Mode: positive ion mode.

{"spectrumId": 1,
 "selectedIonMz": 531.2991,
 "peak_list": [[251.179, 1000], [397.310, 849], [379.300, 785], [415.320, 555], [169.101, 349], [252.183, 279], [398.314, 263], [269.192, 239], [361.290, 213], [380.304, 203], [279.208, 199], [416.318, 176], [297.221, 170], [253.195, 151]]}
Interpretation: The ion is C27H47O8S+. This scan alone may not settle the call. Retention 5.3 min.

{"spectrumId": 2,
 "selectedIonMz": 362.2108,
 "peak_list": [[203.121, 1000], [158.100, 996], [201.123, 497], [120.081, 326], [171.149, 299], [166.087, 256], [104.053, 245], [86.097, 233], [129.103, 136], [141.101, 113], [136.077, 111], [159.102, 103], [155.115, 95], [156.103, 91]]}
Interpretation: C16H32N3O4S+; most likely C16H31N3O4S as [M+H]+. No structure assigned. Retention 4.0 min.
Peak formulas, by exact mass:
  86.097: C5H12N+
  104.053: C4H10NS+
  120.081: C8H10N+
  129.103: C6H13N2O+
  158.100: C8H16NS+
  171.149: C9H19N2O+
  201.123: C9H17N2O3+
  203.121: C9H19N2OS+

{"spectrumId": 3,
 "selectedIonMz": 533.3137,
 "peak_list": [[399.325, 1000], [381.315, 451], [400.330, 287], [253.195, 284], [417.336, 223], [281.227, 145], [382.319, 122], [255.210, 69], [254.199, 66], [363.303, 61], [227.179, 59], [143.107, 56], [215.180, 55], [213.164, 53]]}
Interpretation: Ion formula probably C27H49O8S+. Another ion of the same compound would help confirm this. Retention 5.5 min.

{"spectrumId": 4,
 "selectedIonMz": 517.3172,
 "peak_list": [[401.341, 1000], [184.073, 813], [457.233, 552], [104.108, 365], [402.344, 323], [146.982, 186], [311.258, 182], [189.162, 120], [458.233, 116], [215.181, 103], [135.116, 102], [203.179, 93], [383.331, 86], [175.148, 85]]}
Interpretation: Low-mass fragments fit 104.108 C5H14NO+. Retention 6.2 min.

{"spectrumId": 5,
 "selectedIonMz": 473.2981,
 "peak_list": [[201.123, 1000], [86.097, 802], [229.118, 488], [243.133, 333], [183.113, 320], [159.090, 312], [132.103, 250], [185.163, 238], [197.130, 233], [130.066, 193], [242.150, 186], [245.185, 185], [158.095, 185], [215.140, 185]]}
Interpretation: C22H41N4O7+; most likely C22H40N4O7 as [M+H]+. No structure assigned. This scan alone may not settle the call. Retention 4.1 min.
Peak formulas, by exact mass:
  86.097: C5H12N+
  183.113: C9H15N2O2+
  201.123: C9H17N2O3+
  215.140: C10H19N2O3+
  229.118: C10H17N2O4+
  242.150: C11H20N3O3+
  243.133: C11H19N2O4+

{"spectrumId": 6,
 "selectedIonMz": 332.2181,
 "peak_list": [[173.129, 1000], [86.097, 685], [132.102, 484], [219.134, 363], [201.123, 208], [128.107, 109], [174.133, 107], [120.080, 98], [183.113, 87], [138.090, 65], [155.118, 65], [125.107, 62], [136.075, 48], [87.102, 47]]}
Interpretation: [M+H]+ of C15H29N3O5; a weak lead is Leu-Ser-Ile, CCC(C)C(NC(=O)C(CO)NC(=O)C(N)CC(C)C)C(=O)O or something close to it. Retention 3.9 min.
Candidates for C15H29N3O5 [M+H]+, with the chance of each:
  Ile-Ser-Ile, CCC(C)C(N)C(=O)NC(CO)C(=O)NC(C(=O)O)C(C)CC 0.11
  Leu-Ser-Leu, CC(C)CC(N)C(=O)NC(CO)C(=O)NC(CC(C)C)C(=O)O 0.06
  Ile-Ser-Leu, CCC(C)C(N)C(=O)NC(CO)C(=O)NC(CC(C)C)C(=O)O 0.04
  Leu-Ser-Ile, CCC(C)C(NC(=O)C(CO)NC(=O)C(N)CC(C)C)C(=O)O 0.04
  other 0.75
Peak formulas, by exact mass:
  86.097: C5H12N+
  125.107: C7H13N2+
  128.107: C7H14NO+
  132.102: C6H14NO2+
  136.075: C8H10NO+
  138.090: C8H12NO+
  155.118: C8H15N2O+
  173.129: C8H17N2O2+
  183.113: C9H15N2O2+
  201.123: C9H17N2O3+
  219.134: C9H19N2O4+

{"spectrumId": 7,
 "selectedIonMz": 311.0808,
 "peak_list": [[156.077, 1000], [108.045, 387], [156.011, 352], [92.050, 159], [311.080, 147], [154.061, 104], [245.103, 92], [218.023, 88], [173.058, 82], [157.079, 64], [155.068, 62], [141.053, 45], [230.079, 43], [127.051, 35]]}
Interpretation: [M+H]+ of C12H14N4O4S, probably Sulfadimethoxine, COc1cc(NS(=O)(=O)c2ccc(N)cc2)nc(OC)n1. Likely class: Benzene and substituted derivatives. Retention 4.8 min.
Candidates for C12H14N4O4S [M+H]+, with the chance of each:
  Sulfadimethoxine, COc1cc(NS(=O)(=O)c2ccc(N)cc2)nc(OC)n1 0.79
  sulphamoprine, COc1cc(OC)nc(NS(=O)(=O)c2ccc(N)cc2)n1 0.09
  Sulfadoxine, COc1ncnc(NS(=O)(=O)c2ccc(N)cc2)c1OC 0.05
  other 0.07
Peak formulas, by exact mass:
  92.050: C6H6N+ (piece *c1ccc(N)cc1)
  108.045: C6H6NO+
  154.061: C6H8N3O2+ (piece *Nc1cc(OC)nc(OC)n1)
  156.011: C6H6NO2S+ (piece *S(=O)(=O)c1ccc(N)cc1)
  156.077: C6H10N3O2+ (piece *Nc1cc(OC)nc(OC)n1)
  218.023: C6H8N3O4S+ (piece *S(=O)(=O)Nc1cc(OC)nc(OC)n1)
  245.103: C12H13N4O2+ (H2O2S lost)
  311.080: precursor

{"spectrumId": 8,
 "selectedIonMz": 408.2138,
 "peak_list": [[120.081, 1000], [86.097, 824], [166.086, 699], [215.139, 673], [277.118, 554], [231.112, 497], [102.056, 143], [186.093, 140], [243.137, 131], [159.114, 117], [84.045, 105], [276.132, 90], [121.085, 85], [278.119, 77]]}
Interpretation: C20H30N3O6+; most likely C20H29N3O6 as [M+H]+. No structure assigned. Retention 4.0 min.
Candidates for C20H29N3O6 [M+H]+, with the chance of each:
  Ile-Glu-Phe, CCC(C)C(N)C(=O)NC(CCC(=O)O)C(=O)NC(Cc1ccccc1)C(=O)O 0.17
  Leu-Glu-Phe, CC(C)CC(N)C(=O)NC(CCC(=O)O)C(=O)NC(Cc1ccccc1)C(=O)O 0.13
  other 0.70
Peak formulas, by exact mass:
  84.045: C4H6NO+
  102.056: C4H8NO2+
  120.081: C8H10N+
  159.114: C7H15N2O2+
  166.086: C9H12NO2+
  215.139: C10H19N2O3+
  231.112: C13H15N2O2+
  243.137: C16H19O2+
  277.118: C14H17N2O4+

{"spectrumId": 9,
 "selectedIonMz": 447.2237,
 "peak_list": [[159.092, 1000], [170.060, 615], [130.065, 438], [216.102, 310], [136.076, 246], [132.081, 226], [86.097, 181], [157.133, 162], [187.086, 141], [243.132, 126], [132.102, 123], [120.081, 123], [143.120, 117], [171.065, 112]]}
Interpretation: C22H31N4O6+; most likely C22H30N4O6 as [M+H]+. No structure assigned. Retention 4.2 min.
Candidates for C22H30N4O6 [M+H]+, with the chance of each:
  CC(C)CC(NC(=O)C(CCC(=O)O)NC(=O)C(N)Cc1c[nH]c2ccccc12)C(=O)O 0.13
  CCC(C)C(NC(=O)C(CCC(=O)O)NC(=O)C(N)Cc1c[nH]c2ccccc12)C(=O)O 0.07
  other 0.80
Peak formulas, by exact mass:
  86.097: C5H12N+
  120.081: C8H10N+
  130.065: C9H8N+
  132.081: C9H10N+
  132.102: C6H14NO2+
  136.076: C8H10NO+
  157.133: C8H17N2O+
  159.092: C10H11N2+
  170.060: C11H8NO+
  187.086: C11H11N2O+
  216.102: C13H14NO2+

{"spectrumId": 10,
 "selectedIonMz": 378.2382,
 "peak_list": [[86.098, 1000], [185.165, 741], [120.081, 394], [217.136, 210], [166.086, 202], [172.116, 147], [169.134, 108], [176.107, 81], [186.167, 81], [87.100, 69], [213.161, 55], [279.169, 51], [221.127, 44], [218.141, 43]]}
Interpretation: The ion is C20H32N3O4+. This scan alone may not settle the call. Retention 4.1 min.
Peak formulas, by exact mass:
  120.081: C8H10N+
  166.086: C9H12NO2+
  169.134: C9H17N2O+
  176.107: C11H14NO+
  185.165: C10H21N2O+

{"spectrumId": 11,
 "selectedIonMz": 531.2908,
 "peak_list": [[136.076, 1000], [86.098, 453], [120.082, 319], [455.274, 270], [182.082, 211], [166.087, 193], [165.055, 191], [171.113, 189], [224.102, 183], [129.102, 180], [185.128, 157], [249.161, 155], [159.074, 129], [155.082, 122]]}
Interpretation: Low-mass fragments fit 171.113 C8H15N2O2+, 166.087 C9H12NO2+, 155.082 C7H11N2O2+, 136.076 C8H10NO+. Retention 4.0 min.

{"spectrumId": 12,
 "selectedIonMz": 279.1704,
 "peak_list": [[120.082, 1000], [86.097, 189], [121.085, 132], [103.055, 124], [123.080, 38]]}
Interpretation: [M+H]+ of C15H22N2O3; a weak lead is 2-[[(2S)-2-amino-3-phenylpropanoyl]amino]hexanoic acid, CCCCC(NC(=O)C(N)Cc1ccccc1)C(=O)O or something close to it. This scan alone may not settle the call. Retention 4.0 min.
Peak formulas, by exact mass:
  86.097: C5H12N+
  120.082: C8H10N+

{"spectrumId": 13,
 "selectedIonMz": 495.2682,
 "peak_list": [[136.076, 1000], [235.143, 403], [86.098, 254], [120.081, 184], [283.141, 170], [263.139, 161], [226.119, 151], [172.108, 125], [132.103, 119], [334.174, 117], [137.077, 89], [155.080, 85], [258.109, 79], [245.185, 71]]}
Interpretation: Low-mass fragments fit 172.108 C7H14N3O2+, 136.076 C8H10NO+. Retention 4.1 min.

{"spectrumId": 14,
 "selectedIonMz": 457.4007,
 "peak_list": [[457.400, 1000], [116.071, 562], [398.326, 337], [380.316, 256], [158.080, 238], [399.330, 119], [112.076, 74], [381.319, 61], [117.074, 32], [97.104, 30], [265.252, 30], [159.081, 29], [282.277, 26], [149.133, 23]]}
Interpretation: Tentative formulas, best first: C26H53N2O4+, score 0.40. Precursor loses C3H9N to 398.326. Low-mass fragments fit 116.071 C5H10NO2+. Retention 6.1 min.

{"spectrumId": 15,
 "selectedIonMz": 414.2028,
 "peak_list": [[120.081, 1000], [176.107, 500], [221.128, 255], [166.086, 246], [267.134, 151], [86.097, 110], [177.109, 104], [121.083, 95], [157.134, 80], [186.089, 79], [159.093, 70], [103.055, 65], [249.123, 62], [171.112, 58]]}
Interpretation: Likely Phe-Thr-Phe, CC(O)C(NC(=O)C(N)Cc1ccccc1)C(=O)NC(Cc1ccccc1)C(=O)O or a close isomer (C22H27N3O5, [M+H]+). Likely class: Polypeptides. Retention 4.2 min.
Candidates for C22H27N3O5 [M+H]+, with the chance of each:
  Phe-Thr-Phe, CC(O)C(NC(=O)C(N)Cc1ccccc1)C(=O)NC(Cc1ccccc1)C(=O)O 0.72
  other 0.28
Peak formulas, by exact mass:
  86.097: C5H12N+
  103.055: C8H7+
  120.081: C8H10N+
  157.134: C8H17N2O+
  166.086: C9H12NO2+
  171.112: C8H15N2O2+
  176.107: C11H14NO+
  221.128: C12H17N2O2+
  249.123: C13H17N2O3+
  267.134: C13H19N2O4+

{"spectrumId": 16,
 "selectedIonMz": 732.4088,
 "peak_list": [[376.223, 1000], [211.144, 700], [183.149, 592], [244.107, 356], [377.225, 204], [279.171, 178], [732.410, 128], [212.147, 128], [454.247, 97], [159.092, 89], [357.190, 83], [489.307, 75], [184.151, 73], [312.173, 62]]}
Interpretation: C39H54N7O7+; most likely C39H53N7O7 as [M+H]+. No structure assigned. Retention 4.9 min.
Peak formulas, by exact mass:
  159.092: C10H11N2+
  183.149: C10H19N2O+
  211.144: C11H19N2O2+
  244.107: C13H14N3O2+
  279.171: C15H23N2O3+
  357.190: C18H29O7+
  376.223: C20H30N3O4+
  489.307: C26H41N4O5+
  732.410: precursor

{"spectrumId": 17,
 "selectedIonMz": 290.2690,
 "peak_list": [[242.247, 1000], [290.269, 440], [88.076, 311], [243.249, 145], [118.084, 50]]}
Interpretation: Ion formula probably C16H36NO3+. Retention 5.4 min.
Candidates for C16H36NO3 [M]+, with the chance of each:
  dodecyl-hydroxy-bis(2-hydroxyethyl)azanium, CCCCCCCCCCCC[N+](O)(CCO)CCO 0.43
  other 0.57
Peak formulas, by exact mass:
  88.076: C4H10NO+
  242.247: C15H32NO+ (CH4O2 lost)
  290.269: precursor

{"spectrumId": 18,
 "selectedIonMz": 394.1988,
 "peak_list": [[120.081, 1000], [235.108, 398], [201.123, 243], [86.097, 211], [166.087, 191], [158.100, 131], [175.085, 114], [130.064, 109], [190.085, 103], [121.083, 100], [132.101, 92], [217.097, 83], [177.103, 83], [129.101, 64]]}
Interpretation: C19H28N3O6+; most likely C19H27N3O6 as [M+H]+. No structure assigned. Likely class: Polypeptides. Retention 4.1 min.
Candidates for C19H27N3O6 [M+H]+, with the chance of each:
  Phe-Asp-Ile, CCC(C)C(NC(=O)C(CC(=O)O)NC(=O)C(N)Cc1ccccc1)C(=O)O 0.19
  Phe-Asp-Leu, CC(C)CC(NC(=O)C(CC(=O)O)NC(=O)C(N)Cc1ccccc1)C(=O)O 0.13
  other 0.68
Peak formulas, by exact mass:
  86.097: C5H12N+
  120.081: C8H10N+
  130.064: C9H8N+
  132.101: C6H14NO2+
  166.087: C9H12NO2+
  177.103: C10H13N2O+
  190.085: C11H12NO2+
  201.123: C9H17N2O3+
  217.097: C12H13N2O2+
  235.108: C12H15N2O3+

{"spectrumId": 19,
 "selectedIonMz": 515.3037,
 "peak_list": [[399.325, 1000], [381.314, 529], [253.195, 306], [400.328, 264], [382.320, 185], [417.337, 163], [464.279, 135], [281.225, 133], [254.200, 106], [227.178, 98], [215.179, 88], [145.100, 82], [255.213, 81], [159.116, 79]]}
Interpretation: Ion formula probably C27H47O7S+. Another ion of the same compound would help confirm this. Retention 5.5 min.

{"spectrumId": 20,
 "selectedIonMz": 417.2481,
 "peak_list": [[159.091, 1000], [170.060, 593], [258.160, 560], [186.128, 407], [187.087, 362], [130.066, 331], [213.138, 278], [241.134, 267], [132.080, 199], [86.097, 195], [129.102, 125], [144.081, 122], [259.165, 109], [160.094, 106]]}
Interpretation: Low-mass fragments fit 159.091 C10H11N2+, 144.081 C10H10N+, 132.080 C9H10N+, 130.066 C9H8N+, 129.102 C6H13N2O+, 86.097 C5H12N+. Retention 4.4 min.

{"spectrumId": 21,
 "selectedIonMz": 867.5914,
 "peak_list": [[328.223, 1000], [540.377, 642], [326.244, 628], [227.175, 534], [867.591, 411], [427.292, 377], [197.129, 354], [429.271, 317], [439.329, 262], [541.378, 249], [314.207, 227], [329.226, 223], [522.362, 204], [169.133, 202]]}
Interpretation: C43H79N8O10+; most likely C43H78N8O10 as [M+H]+. No structure assigned. Retention 4.7 min.
Peak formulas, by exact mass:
  169.133: C9H17N2O+
  197.129: C10H17N2O2+
  227.175: C12H23N2O2+
  314.207: C15H28N3O4+
  326.244: C17H32N3O3+
  540.377: C27H50N5O6+
  867.591: precursor

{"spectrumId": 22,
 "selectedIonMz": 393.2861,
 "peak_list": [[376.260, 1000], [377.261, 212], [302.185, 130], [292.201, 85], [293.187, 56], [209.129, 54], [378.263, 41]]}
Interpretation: [M+NH4]+ of C21H33N3O3; best candidate, uncertain: CC(C)(C)C(=O)Nc1cc(NC(=O)C(C)(C)C)cc(NC(=O)C(C)(C)C)c1. Likely class: Benzene and substituted derivatives. Retention 6.0 min.
Candidates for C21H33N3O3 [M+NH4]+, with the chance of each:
  CC(C)(C)C(=O)Nc1cc(NC(=O)C(C)(C)C)cc(NC(=O)C(C)(C)C)c1 0.67
  N-[3,5-bis(2-methylbutanoylamino)phenyl]-2-methylbutanamide, CCC(C)C(=O)Nc1cc(NC(=O)C(C)CC)cc(NC(=O)C(C)CC)c1 0.05
  other 0.28
Peak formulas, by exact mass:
  209.129: C11H17N2O2+
  292.201: C16H26N3O2+
  376.260: C21H34N3O3+ (NH3 lost)

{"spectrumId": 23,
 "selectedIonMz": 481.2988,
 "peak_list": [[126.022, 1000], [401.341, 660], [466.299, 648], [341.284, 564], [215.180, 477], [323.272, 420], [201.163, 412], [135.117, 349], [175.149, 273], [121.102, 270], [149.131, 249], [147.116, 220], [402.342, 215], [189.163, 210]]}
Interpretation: Ion formula probably C27H45O5S+. Another ion of the same compound would help confirm this. Retention 6.2 min.
Peak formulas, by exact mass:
  121.102: C9H13+
  135.117: C10H15+
  147.116: C11H15+
  175.149: C13H19+
  189.163: C14H21+
  201.163: C15H21+
  215.180: C16H23+
  341.284: C24H37O+
  401.341: C27H45O2+ (SO3 lost)

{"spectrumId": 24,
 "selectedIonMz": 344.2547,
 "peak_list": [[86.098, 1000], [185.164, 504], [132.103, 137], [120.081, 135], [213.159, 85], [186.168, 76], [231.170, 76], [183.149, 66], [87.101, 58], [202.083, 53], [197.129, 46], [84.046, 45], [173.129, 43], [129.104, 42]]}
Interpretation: The ion is C17H34N3O4+. Retention 4.0 min.

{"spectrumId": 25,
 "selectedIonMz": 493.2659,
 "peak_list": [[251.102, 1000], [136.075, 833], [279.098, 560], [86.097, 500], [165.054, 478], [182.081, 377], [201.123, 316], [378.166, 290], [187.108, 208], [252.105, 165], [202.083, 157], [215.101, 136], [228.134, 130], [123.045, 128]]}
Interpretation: C24H37N4O7+; most likely C24H36N4O7 as [M+H]+. No structure assigned. This scan alone may not settle the call. Retention 4.2 min.
Peak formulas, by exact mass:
  86.097: C5H12N+
  123.045: C7H7O2+
  136.075: C8H10NO+
  165.054: C9H9O3+
  182.081: C9H12NO3+
  187.108: C8H15N2O3+
  201.123: C9H17N2O3+
  228.134: C10H18N3O3+
  251.102: C12H15N2O4+
  279.098: C13H15N2O5+
  378.166: C18H24N3O6+

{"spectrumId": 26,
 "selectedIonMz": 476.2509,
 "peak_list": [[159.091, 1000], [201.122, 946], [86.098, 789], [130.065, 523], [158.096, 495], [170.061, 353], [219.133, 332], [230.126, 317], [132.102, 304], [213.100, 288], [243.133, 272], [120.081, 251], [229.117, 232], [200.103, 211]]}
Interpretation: C23H34N5O6+; most likely C23H33N5O6 as [M+H]+. No structure assigned. Retention 4.1 min.
Peak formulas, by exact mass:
  120.081: C8H10N+
  130.065: C9H8N+
  132.102: C6H14NO2+
  158.096: C11H12N+
  159.091: C10H11N2+
  170.061: C11H8NO+
  200.103: C8H14N3O3+
  219.133: C9H19N2O4+
  243.133: C9H17N5O3+•

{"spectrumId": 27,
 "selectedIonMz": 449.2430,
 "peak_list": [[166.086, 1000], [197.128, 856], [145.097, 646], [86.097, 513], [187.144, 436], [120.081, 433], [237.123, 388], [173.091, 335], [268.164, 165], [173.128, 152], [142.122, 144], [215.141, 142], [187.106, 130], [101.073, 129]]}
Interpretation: Low-mass fragments fit 173.091 C7H13N2O3+, 145.097 C6H13N2O2+, 120.081 C8H10N+. Retention 3.9 min.

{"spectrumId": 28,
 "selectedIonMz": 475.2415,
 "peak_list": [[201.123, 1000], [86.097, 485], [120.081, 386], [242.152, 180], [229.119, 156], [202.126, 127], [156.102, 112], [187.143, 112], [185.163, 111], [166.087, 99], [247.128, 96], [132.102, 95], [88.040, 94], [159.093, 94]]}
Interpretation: Low-mass fragments fit 166.087 C9H12NO2+, 156.102 C8H14NO2+, 132.102 C6H14NO2+, 120.081 C8H10N+, 88.040 C3H6NO2+, 86.097 C5H12N+. Retention 4.0 min.

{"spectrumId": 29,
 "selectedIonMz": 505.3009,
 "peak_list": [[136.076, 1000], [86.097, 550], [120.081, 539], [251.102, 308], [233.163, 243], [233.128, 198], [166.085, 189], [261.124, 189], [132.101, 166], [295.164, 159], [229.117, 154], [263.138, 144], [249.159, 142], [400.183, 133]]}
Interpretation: Low-mass fragments fit 136.076 C8H10NO+, 86.097 C5H12N+. Retention 4.3 min.

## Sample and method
Organism or sample type: Kyphosus hawaiiensis
Instrument: maXis
Preparation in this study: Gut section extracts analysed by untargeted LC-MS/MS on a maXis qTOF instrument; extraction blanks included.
Setting: farmed
Treatment: Gracilaria diet
Material: stomach
Title: Kyphosid gut samples from Kona monodiet trials Feb 2020
MassIVE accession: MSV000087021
